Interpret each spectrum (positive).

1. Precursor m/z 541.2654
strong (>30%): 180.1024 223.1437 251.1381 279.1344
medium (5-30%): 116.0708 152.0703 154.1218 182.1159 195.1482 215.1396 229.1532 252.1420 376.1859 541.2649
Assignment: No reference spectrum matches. Formula: undetermined. Low-mass fragments fit 116.0708 C5H10NO2+. It comes off at 3.1 min.

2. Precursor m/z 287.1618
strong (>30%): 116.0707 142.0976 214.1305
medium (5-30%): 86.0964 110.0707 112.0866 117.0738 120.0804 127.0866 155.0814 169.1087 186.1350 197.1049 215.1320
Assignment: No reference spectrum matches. Formula: undetermined. Low-mass fragments fit 116.0707 C5H10NO2+, 86.0964 C5H12N+. It comes off at 2.3 min.

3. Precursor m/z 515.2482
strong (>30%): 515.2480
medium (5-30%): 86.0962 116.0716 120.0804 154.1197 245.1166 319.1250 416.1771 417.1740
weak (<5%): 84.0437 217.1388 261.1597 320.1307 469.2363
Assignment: Likely formula C24H36N4O7 ([M+Na]+, ion C24H36N4NaO7+). Another ion of the same compound would help confirm this. It comes off at 3.1 min.
Fragment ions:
- 84.0437 C4H6NO+
- 86.0962 C5H12N+
- 116.0716 C5H10NO2+
- 154.1197 C7H17NNaO+
- 245.1166 C15H17O3+
- 416.1771 C19H27N3NaO6+ (loss of C5H9NO)
- 515.2480 precursor

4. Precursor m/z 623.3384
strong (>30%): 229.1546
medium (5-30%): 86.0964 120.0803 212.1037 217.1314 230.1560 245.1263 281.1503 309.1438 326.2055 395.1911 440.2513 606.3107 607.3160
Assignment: Likely formula C29H46N6O9 ([M+H]+, ion C29H47N6O9+). It comes off at 2.9 min.
Fragment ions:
- 86.0964 C5H12N+
- 212.1037 C9H14N3O3+
- 229.1546 C11H21N2O3+
- 606.3107 C29H44N5O9+ (loss of NH3)

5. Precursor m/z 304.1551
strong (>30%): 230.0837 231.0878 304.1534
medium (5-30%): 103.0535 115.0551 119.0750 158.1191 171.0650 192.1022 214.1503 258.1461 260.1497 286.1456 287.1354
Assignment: Likely formula C17H21NO4 ([M+H]+, ion C17H22NO4+). It comes off at 3.1 min.

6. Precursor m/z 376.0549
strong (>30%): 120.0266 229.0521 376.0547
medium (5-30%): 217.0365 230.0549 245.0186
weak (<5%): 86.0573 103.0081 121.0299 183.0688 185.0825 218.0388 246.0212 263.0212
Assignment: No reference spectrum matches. Formula: undetermined. It comes off at 2.6 min.

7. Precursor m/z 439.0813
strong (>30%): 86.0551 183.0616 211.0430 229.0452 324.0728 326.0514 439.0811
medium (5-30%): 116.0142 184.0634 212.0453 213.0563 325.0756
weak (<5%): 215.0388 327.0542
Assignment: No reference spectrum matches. Tentative formulas, best first: C18H19N2O9S+ 0.14. It comes off at 2.6 min.

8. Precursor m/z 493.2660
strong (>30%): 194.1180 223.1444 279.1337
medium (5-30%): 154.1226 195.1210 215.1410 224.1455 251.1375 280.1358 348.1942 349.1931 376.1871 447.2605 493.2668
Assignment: Likely formula C24H36N4O7 ([M+H]+, ion C24H37N4O7+). It comes off at 3.1 min.
Fragment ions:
- 154.1226 C9H16NO+
- 194.1180 C11H16NO2+
- 215.1410 C13H17N3+•
- 223.1444 C12H19N2O2+
- 251.1375 C13H19N2O3+
- 279.1337 C14H19N2O4+
- 349.1931 C22H25N2O2+ (loss of C2H12N2O5)
- 376.1871 C19H26N3O5+ (loss of C5H11NO2)
- 447.2605 C23H35N4O5+ (loss of CH2O2)
- 493.2668 precursor

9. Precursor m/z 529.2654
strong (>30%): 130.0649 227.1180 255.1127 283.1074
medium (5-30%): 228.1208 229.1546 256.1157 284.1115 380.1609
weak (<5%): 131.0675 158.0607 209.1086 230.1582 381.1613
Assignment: Ion formula probably C27H37N4O7+. Another ion of the same compound would help confirm this. It comes off at 3.0 min.
Fragment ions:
- 130.0649 C9H8N+
- 227.1180 C14H15N2O+
- 229.1546 C11H21N2O3+
- 255.1127 C15H15N2O2+
- 283.1074 C16H15N2O3+
- 380.1609 C21H22N3O4+ (loss of C6H15NO3)

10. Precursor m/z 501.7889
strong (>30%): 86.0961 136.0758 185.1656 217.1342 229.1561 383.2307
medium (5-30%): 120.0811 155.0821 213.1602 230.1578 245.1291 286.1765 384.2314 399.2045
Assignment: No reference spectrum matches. Formula: undetermined. Low-mass fragments fit 86.0961 C5H12N+. It comes off at 2.9 min.

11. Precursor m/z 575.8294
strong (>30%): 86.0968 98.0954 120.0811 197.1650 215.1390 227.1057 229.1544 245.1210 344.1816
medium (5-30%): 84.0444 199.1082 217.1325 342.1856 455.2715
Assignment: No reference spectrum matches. Formula: undetermined. Low-mass fragments fit 98.0954 C6H12N+, 86.0968 C5H12N+, 84.0444 C4H6NO+. It comes off at 3.0 min.

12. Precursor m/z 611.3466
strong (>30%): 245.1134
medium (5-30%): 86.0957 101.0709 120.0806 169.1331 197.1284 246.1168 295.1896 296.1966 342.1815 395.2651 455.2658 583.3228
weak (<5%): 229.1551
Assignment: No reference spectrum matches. Formula: undetermined. Low-mass fragments fit 101.0709 C4H9N2O+, 86.0957 C5H12N+. It comes off at 2.8 min.

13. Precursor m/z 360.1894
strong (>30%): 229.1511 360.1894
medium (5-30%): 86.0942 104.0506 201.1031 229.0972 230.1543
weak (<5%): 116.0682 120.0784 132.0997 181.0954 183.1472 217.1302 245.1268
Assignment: Ion formula probably C19H26N3O4+. This scan alone may not settle the call. Much of the strong signal is not assigned to this ion. It comes off at 2.4 min.

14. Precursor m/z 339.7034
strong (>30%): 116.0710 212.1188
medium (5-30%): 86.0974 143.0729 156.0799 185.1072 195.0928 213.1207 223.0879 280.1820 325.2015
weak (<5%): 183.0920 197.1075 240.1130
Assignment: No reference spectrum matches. Formula: undetermined. Low-mass fragments fit 116.0710 C5H10NO2+, 86.0974 C5H12N+. It comes off at 2.9 min.

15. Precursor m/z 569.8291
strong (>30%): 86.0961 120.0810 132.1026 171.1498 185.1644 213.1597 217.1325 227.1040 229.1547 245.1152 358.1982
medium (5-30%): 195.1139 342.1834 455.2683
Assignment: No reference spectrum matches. Formula: undetermined. Low-mass fragments fit 132.1026 C6H14NO2+, 86.0961 C5H12N+. It comes off at 2.8 min.

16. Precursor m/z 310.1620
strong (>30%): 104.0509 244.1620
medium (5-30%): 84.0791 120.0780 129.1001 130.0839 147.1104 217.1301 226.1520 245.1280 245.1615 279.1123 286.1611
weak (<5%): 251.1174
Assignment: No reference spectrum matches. Tentative formulas, best first: C17H22F2NO2+ 0.18. It comes off at 2.4 min.

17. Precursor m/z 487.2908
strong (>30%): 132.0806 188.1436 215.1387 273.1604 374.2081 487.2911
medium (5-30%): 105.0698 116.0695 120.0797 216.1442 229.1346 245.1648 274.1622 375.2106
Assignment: Likely formula C26H38N4O5 ([M+H]+, ion C26H39N4O5+). It comes off at 2.9 min.
Fragment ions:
- 105.0698 C8H9+
- 132.0806 C9H10N+
- 188.1436 C13H18N+
- 215.1387 C10H19N2O3+
- 229.1346 C14H17N2O+
- 245.1648 C15H21N2O+
- 273.1604 C16H21N2O2+
- 374.2081 C20H28N3O4+ (loss of C6H11NO)
- 487.2911 precursor

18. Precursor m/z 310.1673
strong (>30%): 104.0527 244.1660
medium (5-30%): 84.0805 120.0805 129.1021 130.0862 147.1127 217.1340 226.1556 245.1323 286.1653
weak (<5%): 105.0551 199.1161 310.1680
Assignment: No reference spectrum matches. Tentative formulas, best first: C13H28NO5S+ 0.13. Low-mass fragments fit 84.0805 C5H10N+. It comes off at 2.4 min.

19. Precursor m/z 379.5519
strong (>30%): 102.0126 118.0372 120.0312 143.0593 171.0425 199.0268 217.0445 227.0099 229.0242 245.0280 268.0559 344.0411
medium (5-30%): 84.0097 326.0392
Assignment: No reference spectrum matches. Formula: undetermined. It comes off at 2.6 min.

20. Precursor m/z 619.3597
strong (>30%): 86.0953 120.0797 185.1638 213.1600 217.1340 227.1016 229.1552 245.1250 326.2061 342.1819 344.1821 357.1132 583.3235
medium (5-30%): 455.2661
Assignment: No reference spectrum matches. Formula: undetermined. Low-mass fragments fit 86.0953 C5H12N+. It comes off at 2.9 min.

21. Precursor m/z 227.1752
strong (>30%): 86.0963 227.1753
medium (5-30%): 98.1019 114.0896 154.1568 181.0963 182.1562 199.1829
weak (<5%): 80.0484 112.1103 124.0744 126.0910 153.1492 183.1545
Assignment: Ion formula C12H23N2O2+; adduct and structure open. This scan alone may not settle the call. It comes off at 2.8 min.

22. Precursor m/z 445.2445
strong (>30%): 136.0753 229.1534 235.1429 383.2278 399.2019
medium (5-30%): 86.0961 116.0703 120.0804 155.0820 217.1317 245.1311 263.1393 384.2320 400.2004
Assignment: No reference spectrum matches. Tentative formulas, best first: C23H33N4O5+ 0.08. Neutral losses: C2H6O to 399.2019. Low-mass fragments fit 116.0703 C5H10NO2+, 86.0961 C5H12N+. It comes off at 2.8 min.

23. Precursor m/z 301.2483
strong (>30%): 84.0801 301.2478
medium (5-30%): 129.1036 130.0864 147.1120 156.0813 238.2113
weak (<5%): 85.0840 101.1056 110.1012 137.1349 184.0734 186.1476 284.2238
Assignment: Tentatively Lys-C10:0, CCCCCCCCCC(=O)NC(CCCCN)C(=O)O or a related isomer (C16H32N2O3, [M+H]+). Likely class: Carboxylic acids and derivatives. This scan alone may not settle the call. It comes off at 3.0 min.
Candidates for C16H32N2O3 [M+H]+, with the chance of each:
- 18% Lys-C10:0, CCCCCCCCCC(=O)NC(CCCCN)C(=O)O
- 8% C10:0 N-Acyl Lysine, CCCCCCCCCC(=O)NCCCCC(N)C(=O)O
- 74% none of these
Fragment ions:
- 84.0801 C5H10N+
- 130.0864 C6H12NO2+ (loss of C10H21NO)
- 147.1120 C6H15N2O2+ (loss of C10H18O)
- 186.1476 C10H20NO2+ (loss of C6H13NO)
- 284.2238 C16H30NO3+ (loss of NH3)
- 301.2478 precursor

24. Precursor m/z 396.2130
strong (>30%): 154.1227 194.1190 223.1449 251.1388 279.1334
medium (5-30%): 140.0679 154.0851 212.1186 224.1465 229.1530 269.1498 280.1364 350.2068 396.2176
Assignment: Likely formula C19H29N3O6 ([M+H]+, ion C19H30N3O6+). This scan alone may not settle the call. It comes off at 3.0 min.
Fragment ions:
- 154.0851 C8H12NO2+
- 154.1227 C9H16NO+
- 212.1186 C13H14N3+ (loss of C6H16O6)
- 223.1449 C12H19N2O2+ (loss of C7H11NO4)
- 229.1530 C11H21N2O3+ (loss of C8H9NO3)
- 251.1388 C13H19N2O3+ (loss of C6H11NO3)
- 269.1498 C13H21N2O4+ (loss of C6H9NO2)
- 279.1334 C14H19N2O4+ (loss of C5H11NO2)
- 350.2068 C18H28N3O4+ (loss of CH2O2)

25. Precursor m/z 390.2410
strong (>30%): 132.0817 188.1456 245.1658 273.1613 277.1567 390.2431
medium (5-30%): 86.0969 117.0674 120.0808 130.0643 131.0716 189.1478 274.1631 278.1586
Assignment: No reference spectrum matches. Tentative formulas, best first: C18H36N3O4S+ 0.14. Low-mass fragments fit 132.0817 C9H10N+, 86.0969 C5H12N+. It comes off at 3.0 min.

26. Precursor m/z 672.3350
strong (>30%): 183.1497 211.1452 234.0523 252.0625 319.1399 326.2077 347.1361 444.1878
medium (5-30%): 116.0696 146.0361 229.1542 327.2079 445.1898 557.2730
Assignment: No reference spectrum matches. Formula: undetermined. Low-mass fragments fit 116.0696 C5H10NO2+. It comes off at 3.1 min.

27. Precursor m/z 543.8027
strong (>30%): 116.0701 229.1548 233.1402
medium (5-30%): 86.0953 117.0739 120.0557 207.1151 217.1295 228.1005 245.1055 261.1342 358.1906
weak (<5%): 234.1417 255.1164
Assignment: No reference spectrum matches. Formula: undetermined. Low-mass fragments fit 116.0701 C5H10NO2+, 86.0953 C5H12N+. It comes off at 3.1 min.

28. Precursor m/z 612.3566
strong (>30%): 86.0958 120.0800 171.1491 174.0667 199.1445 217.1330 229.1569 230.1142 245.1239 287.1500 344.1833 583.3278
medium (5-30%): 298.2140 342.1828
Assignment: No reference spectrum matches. Formula: undetermined. Low-mass fragments fit 86.0958 C5H12N+. It comes off at 2.9 min.

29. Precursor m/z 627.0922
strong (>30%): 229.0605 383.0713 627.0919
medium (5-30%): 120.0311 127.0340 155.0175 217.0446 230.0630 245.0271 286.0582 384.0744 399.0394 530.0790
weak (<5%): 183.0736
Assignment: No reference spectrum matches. Tentative formulas, best first: C24H23N2O18+ 0.13. It comes off at 2.6 min.

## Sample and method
Organism listed for the study: Homo sapiens
MS platform: maXis
Strain: Megasphaera micronuciformis DNF00954
Extract: SPE, 100% methanol elution
Material: culture supernatant
Medium: tryptic soy broth
Setting: anaerobic
Method: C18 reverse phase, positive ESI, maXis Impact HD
Dataset: HMP cultures full set
